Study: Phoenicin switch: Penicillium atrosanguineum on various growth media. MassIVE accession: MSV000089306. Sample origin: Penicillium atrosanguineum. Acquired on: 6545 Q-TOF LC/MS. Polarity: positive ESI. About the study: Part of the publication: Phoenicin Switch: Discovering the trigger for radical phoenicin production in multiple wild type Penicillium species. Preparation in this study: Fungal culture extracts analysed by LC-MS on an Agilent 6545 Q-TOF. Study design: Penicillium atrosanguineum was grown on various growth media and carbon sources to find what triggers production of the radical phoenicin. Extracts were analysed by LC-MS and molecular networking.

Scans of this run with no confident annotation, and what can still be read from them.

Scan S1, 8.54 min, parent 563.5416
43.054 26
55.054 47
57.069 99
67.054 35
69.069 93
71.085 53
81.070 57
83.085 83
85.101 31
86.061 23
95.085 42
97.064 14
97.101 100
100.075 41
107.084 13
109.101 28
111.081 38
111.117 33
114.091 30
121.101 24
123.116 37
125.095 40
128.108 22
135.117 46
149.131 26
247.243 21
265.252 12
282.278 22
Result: By mass alone: 135.117 C10H15+, 128.108 C7H14NO+, 123.116 C9H15+, 121.101 C9H13+, 111.117 C8H15+, 109.101 C8H13+, 97.101 C7H13+, 95.085 C7H11+, 86.061 C4H8NO+, 85.101 C6H13+, 83.085 C6H11+, 81.070 C6H9+, 71.085 C5H11+, 69.069 C5H9+, 67.054 C5H7+, 57.069 C4H9+, 55.054 C4H7+, 43.054 C3H7+.

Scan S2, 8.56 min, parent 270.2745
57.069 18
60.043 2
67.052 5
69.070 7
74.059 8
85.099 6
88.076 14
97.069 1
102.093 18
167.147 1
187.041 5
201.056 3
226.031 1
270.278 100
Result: By mass alone: 69.070 C5H9+, 57.069 C4H9+.

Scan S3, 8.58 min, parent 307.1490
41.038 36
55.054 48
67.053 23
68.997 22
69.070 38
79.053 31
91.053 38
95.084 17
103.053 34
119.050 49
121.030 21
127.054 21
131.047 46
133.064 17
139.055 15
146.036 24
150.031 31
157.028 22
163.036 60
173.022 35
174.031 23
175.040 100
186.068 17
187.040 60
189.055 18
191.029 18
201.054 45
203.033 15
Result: Ion formula probably C15H24NaO5+. This spectrum alone may not be enough to confirm it.
Assigned peaks: 41.038 C3H5+ | 55.054 C4H7+ | 68.997 C3HO2+ | 69.070 C5H9+ | 79.053 C6H7+ | 103.053 C8H7+ | 119.050 C8H7O+ | 127.054 C10H7+ | 131.047 C7H8NaO+ | 133.064 C9H9O+ | 139.055 C11H7+ | 146.036 C9H6O2+• | 150.031 C8H6O3+• | 163.036 C7H8NaO3+

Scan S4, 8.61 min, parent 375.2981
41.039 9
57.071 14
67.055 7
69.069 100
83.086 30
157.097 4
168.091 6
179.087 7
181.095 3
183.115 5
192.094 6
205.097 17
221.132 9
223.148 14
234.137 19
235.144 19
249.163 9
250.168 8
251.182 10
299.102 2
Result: By mass alone: 83.086 C6H11+, 69.069 C5H9+, 57.071 C4H9+, 41.039 C3H5+. Tentative formulas, best first: C23H39N2O2+ 0.21.

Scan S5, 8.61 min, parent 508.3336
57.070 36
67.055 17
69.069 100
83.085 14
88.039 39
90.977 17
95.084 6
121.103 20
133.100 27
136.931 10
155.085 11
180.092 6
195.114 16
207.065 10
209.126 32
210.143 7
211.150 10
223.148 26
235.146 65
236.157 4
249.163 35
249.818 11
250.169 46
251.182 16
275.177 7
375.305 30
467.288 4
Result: By mass alone: 155.085 C12H11+, 88.039 C3H6NO2+, 83.085 C6H11+, 69.069 C5H9+, 67.055 C5H7+, 57.070 C4H9+.

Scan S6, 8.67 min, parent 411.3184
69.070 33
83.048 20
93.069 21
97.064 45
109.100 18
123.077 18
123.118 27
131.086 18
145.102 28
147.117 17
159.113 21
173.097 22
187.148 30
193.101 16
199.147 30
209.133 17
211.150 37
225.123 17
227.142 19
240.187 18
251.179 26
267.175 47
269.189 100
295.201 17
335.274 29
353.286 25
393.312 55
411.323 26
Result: By mass alone: 147.117 C11H15+, 145.102 C11H13+, 131.086 C10H11+, 93.069 C7H9+, 69.070 C5H9+.

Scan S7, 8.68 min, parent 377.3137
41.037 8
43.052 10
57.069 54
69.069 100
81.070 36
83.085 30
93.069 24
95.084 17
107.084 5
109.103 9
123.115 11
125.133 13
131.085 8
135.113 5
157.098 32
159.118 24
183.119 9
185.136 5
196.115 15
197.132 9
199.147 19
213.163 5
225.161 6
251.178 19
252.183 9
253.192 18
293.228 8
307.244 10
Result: By mass alone: 159.118 C12H15+, 125.133 C9H17+, 93.069 C7H9+, 83.085 C6H11+, 81.070 C6H9+, 69.069 C5H9+, 57.069 C4H9+. Tentative formulas, best first: C23H41N2O2+ 0.17.

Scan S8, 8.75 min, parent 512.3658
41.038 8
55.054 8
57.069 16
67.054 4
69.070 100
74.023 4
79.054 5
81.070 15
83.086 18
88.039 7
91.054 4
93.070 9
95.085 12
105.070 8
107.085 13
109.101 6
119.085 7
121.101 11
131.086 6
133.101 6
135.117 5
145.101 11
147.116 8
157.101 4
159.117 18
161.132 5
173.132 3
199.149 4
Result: By mass alone: 159.117 C12H15+, 147.116 C11H15+, 145.101 C11H13+, 133.101 C10H13+, 131.086 C10H11+, 121.101 C9H13+, 119.085 C9H11+, 109.101 C8H13+, 107.085 C8H11+, 105.070 C8H9+, 95.085 C7H11+, 93.070 C7H9+, 88.039 C3H6NO2+, 83.086 C6H11+, 81.070 C6H9+, 69.070 C5H9+, 57.069 C4H9+, 55.054 C4H7+, 41.038 C3H5+.

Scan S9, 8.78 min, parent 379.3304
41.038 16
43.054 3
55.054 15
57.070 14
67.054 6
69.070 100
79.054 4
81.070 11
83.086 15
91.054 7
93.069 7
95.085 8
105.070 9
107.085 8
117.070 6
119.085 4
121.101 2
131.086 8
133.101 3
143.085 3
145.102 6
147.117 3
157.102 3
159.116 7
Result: By mass alone: 159.116 C12H15+, 145.102 C11H13+, 131.086 C10H11+, 117.070 C9H9+, 107.085 C8H11+, 105.070 C8H9+, 95.085 C7H11+, 93.069 C7H9+, 91.054 C7H7+, 83.086 C6H11+, 81.070 C6H9+, 69.070 C5H9+, 67.054 C5H7+, 57.070 C4H9+, 55.054 C4H7+, 41.038 C3H5+.

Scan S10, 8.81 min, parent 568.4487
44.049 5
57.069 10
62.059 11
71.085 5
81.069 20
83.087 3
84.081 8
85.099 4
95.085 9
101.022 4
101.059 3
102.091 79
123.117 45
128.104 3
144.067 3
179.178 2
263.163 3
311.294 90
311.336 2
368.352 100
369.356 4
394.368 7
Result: By mass alone: 123.117 C9H15+, 95.085 C7H11+, 84.081 C5H10N+, 81.069 C6H9+, 71.085 C5H11+, 62.059 C2H8NO+, 57.069 C4H9+, 44.049 C2H6N+.

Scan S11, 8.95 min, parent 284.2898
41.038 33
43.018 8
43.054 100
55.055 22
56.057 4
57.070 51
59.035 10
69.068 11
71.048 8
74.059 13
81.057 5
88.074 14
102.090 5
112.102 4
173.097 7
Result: By mass alone: 74.059 C3H8NO+, 57.070 C4H9+, 55.055 C4H7+, 43.054 C3H7+, 43.018 C2H3O+, 41.038 C3H5+.

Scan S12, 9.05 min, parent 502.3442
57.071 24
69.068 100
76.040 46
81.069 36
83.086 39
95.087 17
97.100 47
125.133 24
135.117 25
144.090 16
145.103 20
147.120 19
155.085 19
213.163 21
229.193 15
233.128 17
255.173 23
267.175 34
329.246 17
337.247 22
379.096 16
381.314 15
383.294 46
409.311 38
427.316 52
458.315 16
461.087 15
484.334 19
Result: Neutral losses: H2O to 484.334. By mass alone: 155.085 C12H11+, 135.117 C10H15+, 125.133 C9H17+, 83.086 C6H11+, 81.069 C6H9+, 76.040 C2H6NO2+, 57.071 C4H9+.

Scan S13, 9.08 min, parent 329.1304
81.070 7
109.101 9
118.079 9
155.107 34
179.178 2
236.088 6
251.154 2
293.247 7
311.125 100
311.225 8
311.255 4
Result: By mass alone: 109.101 C8H13+, 81.070 C6H9+.

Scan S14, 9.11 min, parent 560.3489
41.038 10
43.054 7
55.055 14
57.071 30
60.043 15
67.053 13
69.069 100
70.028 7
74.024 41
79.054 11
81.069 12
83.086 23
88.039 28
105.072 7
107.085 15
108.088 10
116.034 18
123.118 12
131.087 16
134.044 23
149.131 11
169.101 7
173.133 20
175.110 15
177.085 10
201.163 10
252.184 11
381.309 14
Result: By mass alone: 173.133 C13H17+, 169.101 C13H13+, 116.034 C4H6NO3+, 107.085 C8H11+, 88.039 C3H6NO2+, 83.086 C6H11+, 81.069 C6H9+, 79.054 C6H7+, 74.024 C2H4NO2+, 70.028 C3H4NO+, 69.069 C5H9+, 60.043 C2H6NO+, 57.071 C4H9+, 55.055 C4H7+, 43.054 C3H7+, 41.038 C3H5+.

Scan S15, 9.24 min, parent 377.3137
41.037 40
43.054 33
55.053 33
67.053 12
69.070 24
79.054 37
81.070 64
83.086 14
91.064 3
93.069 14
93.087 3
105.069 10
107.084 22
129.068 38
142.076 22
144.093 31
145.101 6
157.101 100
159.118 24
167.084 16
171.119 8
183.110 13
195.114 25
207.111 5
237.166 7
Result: By mass alone: 157.101 C12H13+, 145.101 C11H13+, 105.069 C8H9+, 93.069 C7H9+, 83.086 C6H11+, 81.070 C6H9+, 79.054 C6H7+, 69.070 C5H9+, 43.054 C3H7+.

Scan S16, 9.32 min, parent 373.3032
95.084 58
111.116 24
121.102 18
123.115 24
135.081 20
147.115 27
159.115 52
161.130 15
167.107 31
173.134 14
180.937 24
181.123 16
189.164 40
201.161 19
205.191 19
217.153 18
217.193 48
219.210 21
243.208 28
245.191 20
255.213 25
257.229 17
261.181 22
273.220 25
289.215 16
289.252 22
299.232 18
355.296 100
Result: By mass alone: 135.081 C9H11O+, 111.116 C8H15+.

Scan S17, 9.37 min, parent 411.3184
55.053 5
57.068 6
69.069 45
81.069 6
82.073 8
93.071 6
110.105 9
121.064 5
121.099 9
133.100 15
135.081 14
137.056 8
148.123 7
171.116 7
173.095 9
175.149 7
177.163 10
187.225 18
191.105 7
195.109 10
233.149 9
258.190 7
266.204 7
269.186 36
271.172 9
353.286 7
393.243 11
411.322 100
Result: By mass alone: 135.081 C9H11O+, 81.069 C6H9+, 69.069 C5H9+, 55.053 C4H7+.

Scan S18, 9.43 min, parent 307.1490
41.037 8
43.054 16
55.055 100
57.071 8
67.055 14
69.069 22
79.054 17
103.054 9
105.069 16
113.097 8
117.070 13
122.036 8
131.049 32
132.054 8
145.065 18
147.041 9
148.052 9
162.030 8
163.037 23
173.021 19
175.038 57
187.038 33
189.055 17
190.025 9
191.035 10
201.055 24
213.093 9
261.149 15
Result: By mass alone: 117.070 C9H9+, 113.097 C7H13O+, 105.069 C8H9+, 103.054 C8H7+, 79.054 C6H7+, 69.069 C5H9+, 67.055 C5H7+, 57.071 C4H9+, 55.055 C4H7+, 43.054 C3H7+.

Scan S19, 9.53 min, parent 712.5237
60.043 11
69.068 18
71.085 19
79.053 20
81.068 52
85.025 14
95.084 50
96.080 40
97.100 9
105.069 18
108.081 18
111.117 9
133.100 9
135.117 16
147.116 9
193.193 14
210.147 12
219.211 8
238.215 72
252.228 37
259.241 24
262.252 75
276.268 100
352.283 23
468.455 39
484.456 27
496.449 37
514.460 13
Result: By mass alone: 147.116 C11H15+, 135.117 C10H15+, 111.117 C8H15+, 108.081 C7H10N+, 105.069 C8H9+, 96.080 C6H10N+, 71.085 C5H11+. Tentative formulas, best first: C38H76NNaO7P+ 0.39.
